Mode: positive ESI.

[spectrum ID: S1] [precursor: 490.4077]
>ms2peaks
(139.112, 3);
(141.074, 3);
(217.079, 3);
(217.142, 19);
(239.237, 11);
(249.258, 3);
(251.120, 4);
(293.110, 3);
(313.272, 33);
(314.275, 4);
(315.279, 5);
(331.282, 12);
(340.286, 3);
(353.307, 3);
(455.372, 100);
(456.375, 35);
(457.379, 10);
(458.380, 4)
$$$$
Tentative composition C27H56NO6+. Observed at 473 s.
Peak assignments: 455.372 C27H51O5+ (H2O + NH3 lost); 331.282 C19H39O4+; 313.272 C19H37O3+; 239.237 C16H31O+; 217.142 C11H21O4+

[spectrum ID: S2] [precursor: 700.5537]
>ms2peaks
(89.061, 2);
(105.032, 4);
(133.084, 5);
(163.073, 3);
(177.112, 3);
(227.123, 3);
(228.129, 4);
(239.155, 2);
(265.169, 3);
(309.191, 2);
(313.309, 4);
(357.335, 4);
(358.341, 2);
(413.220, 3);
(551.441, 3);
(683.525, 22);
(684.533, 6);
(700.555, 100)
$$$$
C36H78NO11+; most likely C36H74O11 as [M+NH4]+. No structure assigned. A better scan would help confirm this. Observed at 474 s.
Candidates for C36H74O11 [M+NH4]+, with the chance of each: CCCCCCCCCCCCCCCCOCCOCCOCCOCCOCCOCCOCCOCCOCCOCCO, p=0.35; not listed, p=0.65
Peak assignments: 700.555 precursor; 683.525 C36H75O11+ (NH3 lost); 357.335 C22H45O3+; 313.309 C20H41O2+; 309.191 C14H29O7+; 177.112 C8H17O4+; 163.073 C10H11O2+; 133.084 C6H13O3+; 105.032 C7H5O+

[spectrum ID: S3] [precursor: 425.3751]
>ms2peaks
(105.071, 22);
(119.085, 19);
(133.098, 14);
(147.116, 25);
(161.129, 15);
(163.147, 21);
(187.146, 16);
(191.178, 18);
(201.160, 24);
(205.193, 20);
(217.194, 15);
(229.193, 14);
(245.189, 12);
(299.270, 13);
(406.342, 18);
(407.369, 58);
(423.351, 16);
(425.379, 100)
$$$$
Tentative composition C30H49O+. Observed at 474 s.
Peak assignments: 425.379 precursor; 407.369 C30H47+ (H2O lost); 299.270 C22H35+; 245.189 C17H25O+; 229.193 C17H25+; 217.194 C16H25+; 205.193 C15H25+; 201.160 C15H21+; 191.178 C14H23+; 187.146 C14H19+; 163.147 C12H19+; 147.116 C11H15+; 119.085 C9H11+; 105.071 C8H9+

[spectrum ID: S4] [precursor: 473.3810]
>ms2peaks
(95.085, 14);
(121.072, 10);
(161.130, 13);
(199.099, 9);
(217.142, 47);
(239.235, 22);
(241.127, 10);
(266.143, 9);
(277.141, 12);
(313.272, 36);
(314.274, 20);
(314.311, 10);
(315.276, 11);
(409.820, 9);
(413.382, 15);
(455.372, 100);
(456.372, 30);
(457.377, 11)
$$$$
Tentative composition C27H53O6+. Observed at 474 s.
Peak assignments: 455.372 C27H51O5+ (H2O lost); 313.272 C19H37O3+; 239.235 C16H31O+; 217.142 C11H21O4+; 161.130 C12H17+; 95.085 C7H11+

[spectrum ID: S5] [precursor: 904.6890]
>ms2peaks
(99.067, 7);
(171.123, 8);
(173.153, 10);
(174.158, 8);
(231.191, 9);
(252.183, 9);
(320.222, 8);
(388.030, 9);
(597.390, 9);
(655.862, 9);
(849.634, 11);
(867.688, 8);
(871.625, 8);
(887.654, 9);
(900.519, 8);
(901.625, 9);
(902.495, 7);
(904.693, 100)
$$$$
Tentative composition C46H98NO15+. This ion alone may not settle the call. Observed at 474 s.

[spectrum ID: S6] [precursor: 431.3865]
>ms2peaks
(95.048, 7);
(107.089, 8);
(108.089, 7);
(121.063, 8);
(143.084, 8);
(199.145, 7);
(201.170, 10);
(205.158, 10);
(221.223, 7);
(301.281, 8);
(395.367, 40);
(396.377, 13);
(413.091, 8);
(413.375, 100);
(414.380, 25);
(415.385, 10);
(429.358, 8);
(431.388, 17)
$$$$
Tentative composition C29H51O2+. Observed at 475 s.
Peak assignments: 431.388 precursor; 413.375 C29H49O+ (H2O lost); 395.367 C29H47+ (2 H2O lost); 221.223 C16H29+; 205.158 C14H21O+; 199.145 C15H19+; 143.084 C11H11+; 121.063 C8H9O+; 95.048 C6H7O+

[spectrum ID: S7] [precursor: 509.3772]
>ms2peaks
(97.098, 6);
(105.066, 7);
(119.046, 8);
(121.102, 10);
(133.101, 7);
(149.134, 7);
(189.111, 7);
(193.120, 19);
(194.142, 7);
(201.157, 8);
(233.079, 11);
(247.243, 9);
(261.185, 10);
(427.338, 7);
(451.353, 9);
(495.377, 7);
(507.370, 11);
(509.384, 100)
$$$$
Tentative composition C30H53O6+. A better scan would help confirm this. Observed at 475 s.

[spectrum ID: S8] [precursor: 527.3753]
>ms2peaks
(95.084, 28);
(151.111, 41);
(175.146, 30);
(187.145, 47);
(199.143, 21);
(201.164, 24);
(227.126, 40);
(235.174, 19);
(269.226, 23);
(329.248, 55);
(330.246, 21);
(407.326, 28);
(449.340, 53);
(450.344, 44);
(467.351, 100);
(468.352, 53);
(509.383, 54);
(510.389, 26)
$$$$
Tentative composition C33H51O5+. Observed at 477 s.
Candidates for C33H50O5 [M+H]+, with the chance of each: COC(=O)C12CCC3(C)C(=CCC4C5(C)CCC(=O)C(C)(C)C5CCC43C)C1CC(C)(C)C(OC(C)=O)C2, p=0.20; not listed, p=0.80
Peak assignments: 467.351 C31H47O3+ (C2H4O2 lost); 449.340 C31H45O2+ (C2H6O3 lost); 407.326 C29H43O+; 329.248 C22H33O2+; 269.226 C20H29+; 227.126 C12H19O4+; 201.164 C15H21+; 187.145 C14H19+; 175.146 C13H19+; 151.111 C10H15O+; 95.084 C7H11+

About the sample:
Source: Homo sapiens
Acquired on: maXis
Study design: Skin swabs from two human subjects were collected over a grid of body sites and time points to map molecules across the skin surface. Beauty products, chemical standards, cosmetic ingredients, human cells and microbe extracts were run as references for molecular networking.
Material: skin swab
Study: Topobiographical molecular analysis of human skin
